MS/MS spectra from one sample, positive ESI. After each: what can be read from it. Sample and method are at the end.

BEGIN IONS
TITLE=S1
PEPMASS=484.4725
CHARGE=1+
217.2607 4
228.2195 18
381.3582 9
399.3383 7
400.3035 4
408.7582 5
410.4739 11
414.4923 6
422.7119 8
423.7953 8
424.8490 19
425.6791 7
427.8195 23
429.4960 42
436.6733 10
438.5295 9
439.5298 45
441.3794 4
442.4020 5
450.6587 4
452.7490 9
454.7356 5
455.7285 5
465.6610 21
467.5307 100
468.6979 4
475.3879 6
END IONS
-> Best ion formula, uncertain: C30H62NO3+. This scan alone may not settle the call. Much of the strong signal is not assigned to this ion. Retention 33.8 min.

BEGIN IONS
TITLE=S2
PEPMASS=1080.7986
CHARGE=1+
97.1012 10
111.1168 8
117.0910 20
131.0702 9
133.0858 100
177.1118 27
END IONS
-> C54H114NO19+; most likely C54H110O19 as [M+NH4]+. No structure assigned. Likely class: Organooxygen compounds. Retention 29.9 min.
Possible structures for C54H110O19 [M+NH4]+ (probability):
- CCCCCCCCCCCCCCCCCCOCCOCCOCCOCCOCCOCCOCCOCCOCCOCCOCCOCCOCCOCCOCCOCCOCCOCCO, p=0.50
- not listed, p=0.50
Assigned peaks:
- 177.1118 C8H17O4+
- 133.0858 C6H13O3+
- 131.0702 C6H11O3+
- 117.0910 C6H13O2+
- 111.1168 C8H15+
- 97.1012 C7H13+

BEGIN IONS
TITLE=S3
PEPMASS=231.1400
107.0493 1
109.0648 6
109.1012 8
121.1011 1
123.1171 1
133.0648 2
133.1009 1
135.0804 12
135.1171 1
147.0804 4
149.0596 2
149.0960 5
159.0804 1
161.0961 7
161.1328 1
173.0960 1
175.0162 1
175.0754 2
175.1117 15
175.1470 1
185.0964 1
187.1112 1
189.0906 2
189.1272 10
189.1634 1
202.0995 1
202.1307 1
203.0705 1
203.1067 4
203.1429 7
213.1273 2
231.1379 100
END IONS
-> By mass alone: 161.1328 C12H17+, 109.1012 C8H13+. Retention 11.3 min.

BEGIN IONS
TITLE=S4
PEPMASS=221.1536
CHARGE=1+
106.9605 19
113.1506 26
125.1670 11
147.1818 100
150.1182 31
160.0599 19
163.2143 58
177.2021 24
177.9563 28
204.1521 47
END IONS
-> Best ion formula, uncertain: C14H21O2+. Much of the strong signal is not assigned to this ion. Retention 14.4 min.

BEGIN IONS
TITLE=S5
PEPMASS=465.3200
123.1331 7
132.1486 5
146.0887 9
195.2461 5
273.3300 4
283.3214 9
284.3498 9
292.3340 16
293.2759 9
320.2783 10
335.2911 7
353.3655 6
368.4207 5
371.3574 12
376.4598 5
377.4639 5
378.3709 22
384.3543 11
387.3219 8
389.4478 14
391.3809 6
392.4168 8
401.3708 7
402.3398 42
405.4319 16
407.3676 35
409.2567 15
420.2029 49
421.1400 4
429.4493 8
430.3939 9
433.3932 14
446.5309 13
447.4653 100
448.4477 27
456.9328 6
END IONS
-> Precursor loses C4H8 to 409.2567. By mass alone: 132.1486 C6H18N3+. Retention 6.1 min.

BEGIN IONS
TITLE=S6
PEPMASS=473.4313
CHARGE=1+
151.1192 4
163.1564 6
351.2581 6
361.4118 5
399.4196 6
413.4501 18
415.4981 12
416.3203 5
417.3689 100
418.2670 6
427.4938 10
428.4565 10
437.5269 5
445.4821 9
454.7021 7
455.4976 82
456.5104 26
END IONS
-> Precursor loses C4H8 to 417.3689. By mass alone: 163.1564 C6H19N4O+. Retention 27.6 min.

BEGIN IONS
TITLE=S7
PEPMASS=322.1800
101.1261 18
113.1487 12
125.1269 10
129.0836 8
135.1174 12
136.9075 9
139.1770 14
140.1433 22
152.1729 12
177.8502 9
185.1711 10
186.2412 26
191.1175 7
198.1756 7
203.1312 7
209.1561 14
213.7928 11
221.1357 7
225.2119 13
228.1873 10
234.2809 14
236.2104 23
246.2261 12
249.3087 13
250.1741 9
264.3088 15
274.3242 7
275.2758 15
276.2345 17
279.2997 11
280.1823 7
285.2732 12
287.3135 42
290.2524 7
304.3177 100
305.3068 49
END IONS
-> By mass alone: 140.1433 C9H18N+, 135.1174 C10H15+. Retention 4.6 min.

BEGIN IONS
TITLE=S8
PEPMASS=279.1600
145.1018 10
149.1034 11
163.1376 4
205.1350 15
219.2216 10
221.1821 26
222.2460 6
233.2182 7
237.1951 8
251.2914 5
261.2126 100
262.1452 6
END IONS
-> The ion is C16H23O4+. This scan alone may not settle the call. Much of the strong signal is not assigned to this ion. Retention 6.5 min.

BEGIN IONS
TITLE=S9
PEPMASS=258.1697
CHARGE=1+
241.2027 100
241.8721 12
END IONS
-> The ion is C13H24NO4+. This scan alone may not settle the call. Much of the strong signal is not assigned to this ion. Retention 5.1 min.

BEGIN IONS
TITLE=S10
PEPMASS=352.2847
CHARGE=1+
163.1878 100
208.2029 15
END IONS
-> Best ion formula, uncertain: C21H38NO3+. Much of the strong signal is not assigned to this ion. Retention 20.9 min.

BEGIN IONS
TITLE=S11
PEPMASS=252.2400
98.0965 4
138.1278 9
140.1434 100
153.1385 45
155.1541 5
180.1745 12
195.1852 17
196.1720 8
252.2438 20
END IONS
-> Unassigned. Retention 24.8 min.

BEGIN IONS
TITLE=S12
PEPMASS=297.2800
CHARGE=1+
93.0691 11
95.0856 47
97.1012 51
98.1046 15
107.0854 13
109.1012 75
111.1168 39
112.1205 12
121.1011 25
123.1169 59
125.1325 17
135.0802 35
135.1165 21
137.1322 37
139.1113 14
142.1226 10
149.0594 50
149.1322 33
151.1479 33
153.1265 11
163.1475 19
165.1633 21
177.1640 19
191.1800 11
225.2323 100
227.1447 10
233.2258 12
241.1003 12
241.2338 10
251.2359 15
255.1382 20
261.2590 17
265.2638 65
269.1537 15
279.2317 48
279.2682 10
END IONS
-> Precursor loses 2 H2O to 261.2590. By mass alone: 165.1633 C12H21+, 151.1479 C11H19+, 137.1322 C10H17+, 125.1325 C9H17+, 123.1169 C9H15+, 111.1168 C8H15+, 109.1012 C8H13+, 97.1012 C7H13+, 95.0856 C7H11+. Retention 19.4 min.

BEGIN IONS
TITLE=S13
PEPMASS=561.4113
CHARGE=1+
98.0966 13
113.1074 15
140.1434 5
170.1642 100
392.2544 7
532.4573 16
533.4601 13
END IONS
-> By mass alone: 170.1642 C9H20N3+, 113.1074 C6H13N2+, 98.0966 C6H12N+. Retention 11.3 min.

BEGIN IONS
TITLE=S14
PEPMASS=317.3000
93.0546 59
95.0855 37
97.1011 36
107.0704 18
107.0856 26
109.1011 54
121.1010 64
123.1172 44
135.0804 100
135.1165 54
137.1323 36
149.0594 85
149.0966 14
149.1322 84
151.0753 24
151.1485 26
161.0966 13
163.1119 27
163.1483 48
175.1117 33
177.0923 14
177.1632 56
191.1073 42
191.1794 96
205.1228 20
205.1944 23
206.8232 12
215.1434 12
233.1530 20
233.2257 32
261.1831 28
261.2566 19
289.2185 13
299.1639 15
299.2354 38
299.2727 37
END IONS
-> By mass alone: 109.1011 C8H13+, 107.0856 C8H11+, 107.0704 C4H11O3+, 97.1011 C7H13+, 95.0855 C7H11+, 93.0546 C3H9O3+. Retention 29.9 min.

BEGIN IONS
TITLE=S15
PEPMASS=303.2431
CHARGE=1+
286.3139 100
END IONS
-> The ion is C19H31N2O+. This scan alone may not settle the call. Much of the strong signal is not assigned to this ion. Retention 17.9 min.

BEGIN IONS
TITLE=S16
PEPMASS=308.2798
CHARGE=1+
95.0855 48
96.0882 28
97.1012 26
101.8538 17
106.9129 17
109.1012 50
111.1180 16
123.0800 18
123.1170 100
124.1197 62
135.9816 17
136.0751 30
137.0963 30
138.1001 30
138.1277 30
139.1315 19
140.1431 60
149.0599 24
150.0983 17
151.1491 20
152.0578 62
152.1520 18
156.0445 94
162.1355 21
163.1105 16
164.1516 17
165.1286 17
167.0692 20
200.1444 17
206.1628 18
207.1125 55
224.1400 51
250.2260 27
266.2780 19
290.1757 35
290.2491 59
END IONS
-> By mass alone: 97.1012 C7H13+, 95.0855 C7H11+. Retention 15.7 min.

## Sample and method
Organism or sample type: Homo sapiens
Mass spectrometer: LTQ Orbitrap Velos
Sample: material: primary human airway epithelial cells; treatment: icMERS-CoV infection; time: 36 h; method: lipidomics LC-MS/MS positive mode, HSS T3 column, LTQ Orbitrap Velos
Dataset: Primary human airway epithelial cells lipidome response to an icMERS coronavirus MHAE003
